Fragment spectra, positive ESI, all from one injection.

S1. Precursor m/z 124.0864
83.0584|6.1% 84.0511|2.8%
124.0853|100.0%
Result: Best ion formula, uncertain: C6H10N3+. A better scan would help confirm this. Observed at 7.9 min.

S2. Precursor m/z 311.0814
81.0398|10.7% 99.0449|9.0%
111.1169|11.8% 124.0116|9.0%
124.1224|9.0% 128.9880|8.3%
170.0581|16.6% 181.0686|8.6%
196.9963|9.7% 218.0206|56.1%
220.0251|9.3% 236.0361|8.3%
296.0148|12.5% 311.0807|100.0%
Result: The ion is C12H15N4O4S+. A better scan would help confirm this. Observed at 2.8 min.

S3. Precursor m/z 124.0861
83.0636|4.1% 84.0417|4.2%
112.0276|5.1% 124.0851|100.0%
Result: The ion is C6H10N3+. A better scan would help confirm this. Observed at 8.2 min.

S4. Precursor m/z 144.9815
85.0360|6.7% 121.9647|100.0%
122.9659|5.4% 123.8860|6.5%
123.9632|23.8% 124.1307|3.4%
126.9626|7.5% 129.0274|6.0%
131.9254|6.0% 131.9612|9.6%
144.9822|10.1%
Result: Likely inorganic or metal-containing ion. Observed at 8.3 min.

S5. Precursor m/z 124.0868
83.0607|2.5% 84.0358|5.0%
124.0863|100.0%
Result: The ion is C6H10N3+. A better scan would help confirm this. Observed at 7.6 min.

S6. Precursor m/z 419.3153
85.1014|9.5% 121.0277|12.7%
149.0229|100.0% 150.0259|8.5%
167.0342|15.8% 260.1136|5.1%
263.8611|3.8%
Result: [M+H]+ of C26H42O4; a weak lead is Diisononyl phthalate, CC(C)CCCCCCOC(=O)c1ccccc1C(=O)OCCCCCCC(C)C or something close to it. Class: Benzene and substituted derivatives. Observed at 8.3 min.
Assigned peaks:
- m/z 85.1014 C6H13+
- m/z 121.0277 C7H5O2+
- m/z 149.0229 C8H5O3+
- m/z 167.0342 C8H7O4+
Possible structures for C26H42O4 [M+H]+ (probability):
- Diisononyl phthalate, CC(C)CCCCCCOC(=O)c1ccccc1C(=O)OCCCCCCC(C)C 0.50
- Bis(3,5,5-trimethylhexyl) phthalate, CC(CCOC(=O)c1ccccc1C(=O)OCCC(C)CC(C)(C)C)CC(C)(C)C 0.06
- Dinonyl phthalate, CCCCCCCCCOC(=O)c1ccccc1C(=O)OCCCCCCCCC 0.05
- other 0.39

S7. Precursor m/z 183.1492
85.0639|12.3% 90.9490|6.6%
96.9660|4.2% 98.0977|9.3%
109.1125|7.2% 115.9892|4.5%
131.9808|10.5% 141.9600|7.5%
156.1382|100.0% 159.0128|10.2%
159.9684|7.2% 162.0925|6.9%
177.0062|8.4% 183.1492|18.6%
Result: C10H19N2O+; most likely C10H18N2O as [M+H]+. No structure assigned. A better scan would help confirm this. Observed at 2.8 min.
Assigned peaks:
- m/z 85.0639 C5H9O+ (loss of C5H10N2)
- m/z 156.1382 C9H18NO+ (loss of HCN)
- m/z 183.1492 precursor

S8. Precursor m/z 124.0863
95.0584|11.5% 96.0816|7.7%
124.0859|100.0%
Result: The ion is C6H10N3+. A better scan would help confirm this. Observed at 7.2 min.

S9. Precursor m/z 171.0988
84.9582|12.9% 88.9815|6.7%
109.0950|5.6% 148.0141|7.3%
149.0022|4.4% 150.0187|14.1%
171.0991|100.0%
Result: Best ion formula, uncertain: C7H16NaO3+. A better scan would help confirm this. Observed at 1.7 min.

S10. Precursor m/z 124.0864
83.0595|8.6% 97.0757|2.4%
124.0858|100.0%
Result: The ion is C6H10N3+. A better scan would help confirm this. Observed at 8.3 min.
Assigned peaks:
- m/z 83.0595 C4H7N2+ (loss of C2H3N)
- m/z 97.0757 C5H9N2+ (loss of HCN)
- m/z 124.0858 precursor

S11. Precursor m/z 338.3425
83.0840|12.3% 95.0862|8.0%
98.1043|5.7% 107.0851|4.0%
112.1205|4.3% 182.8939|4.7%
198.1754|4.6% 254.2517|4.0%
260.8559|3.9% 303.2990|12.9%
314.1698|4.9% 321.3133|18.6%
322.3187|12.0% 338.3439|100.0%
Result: By mass alone: 107.0851 C8H11+, 95.0862 C7H11+. Observed at 7.9 min.

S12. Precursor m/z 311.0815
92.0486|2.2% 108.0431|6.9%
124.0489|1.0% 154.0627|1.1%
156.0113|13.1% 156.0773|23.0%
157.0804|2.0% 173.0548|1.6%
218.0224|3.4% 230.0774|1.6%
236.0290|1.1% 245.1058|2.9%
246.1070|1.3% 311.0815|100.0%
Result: Likely Sulfadimethoxine, COc1cc(NS(=O)(=O)c2ccc(N)cc2)nc(OC)n1 (C12H14N4O4S, [M+H]+). Class: Benzene and substituted derivatives. Observed at 2.8 min.
Assigned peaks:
- m/z 92.0486 C6H6N+ (*c1ccc(N)cc1)
- m/z 108.0431 C6H6NO+
- m/z 156.0113 C6H6NO2S+ (*S(=O)(=O)c1ccc(N)cc1)
- m/z 173.0548 C6H9N2O4+ (loss of C6H6N2S)
- m/z 218.0224 C6H8N3O4S+ (*S(=O)(=O)Nc1cc(OC)nc(OC)n1)
- m/z 311.0815 precursor
Possible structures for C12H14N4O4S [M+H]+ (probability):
- Sulfadimethoxine, COc1cc(NS(=O)(=O)c2ccc(N)cc2)nc(OC)n1 0.79
- sulphamoprine, COc1cc(OC)nc(NS(=O)(=O)c2ccc(N)cc2)n1 0.09
- Sulfadoxine, COc1ncnc(NS(=O)(=O)c2ccc(N)cc2)c1OC 0.05
- other 0.07

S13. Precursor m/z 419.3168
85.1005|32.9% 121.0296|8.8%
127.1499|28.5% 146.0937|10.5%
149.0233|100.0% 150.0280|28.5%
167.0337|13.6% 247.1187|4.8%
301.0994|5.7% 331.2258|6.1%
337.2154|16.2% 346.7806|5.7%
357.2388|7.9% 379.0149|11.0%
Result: [M+H]+ of C26H42O4; a weak lead is Diisononyl phthalate, CC(C)CCCCCCOC(=O)c1ccccc1C(=O)OCCCCCCC(C)C or something close to it. Observed at 8.3 min.
Assigned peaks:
- m/z 85.1005 C6H13+
- m/z 149.0233 C8H5O3+
- m/z 167.0337 C8H7O4+
- m/z 331.2258 C21H31O3+ (loss of C5H12O)
- m/z 357.2388 C23H33O3+ (loss of C3H10O)
Possible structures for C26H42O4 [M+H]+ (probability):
- Diisononyl phthalate, CC(C)CCCCCCOC(=O)c1ccccc1C(=O)OCCCCCCC(C)C 0.41
- Dinonyl phthalate, CCCCCCCCCOC(=O)c1ccccc1C(=O)OCCCCCCCCC 0.05
- Bis(3,5,5-trimethylhexyl) phthalate, CC(CCOC(=O)c1ccccc1C(=O)OCCC(C)CC(C)(C)C)CC(C)(C)C 0.04
- other 0.50

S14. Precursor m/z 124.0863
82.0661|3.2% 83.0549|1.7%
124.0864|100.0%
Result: The ion is C6H10N3+. A better scan would help confirm this. Observed at 8.1 min.

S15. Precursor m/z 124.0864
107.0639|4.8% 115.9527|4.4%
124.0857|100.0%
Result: The ion is C6H10N3+. A better scan would help confirm this. Observed at 8.0 min.

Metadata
Instrument: maXis
Method: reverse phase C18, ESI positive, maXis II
Run type: blank
Data set: twin study
MassIVE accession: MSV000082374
